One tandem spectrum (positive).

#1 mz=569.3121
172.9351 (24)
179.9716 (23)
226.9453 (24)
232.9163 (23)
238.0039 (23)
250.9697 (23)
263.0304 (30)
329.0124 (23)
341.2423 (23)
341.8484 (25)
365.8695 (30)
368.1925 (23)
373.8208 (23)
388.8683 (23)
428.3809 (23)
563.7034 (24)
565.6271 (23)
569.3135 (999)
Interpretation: Ion formula C24H50NaO13+; adduct and structure open. Another ion of the same compound would help confirm this. Observed at 1.2 min.

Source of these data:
MS platform: maXis
Sample: run type: blank
Data set: Cave Bacteria Metabolic Profiling
MassIVE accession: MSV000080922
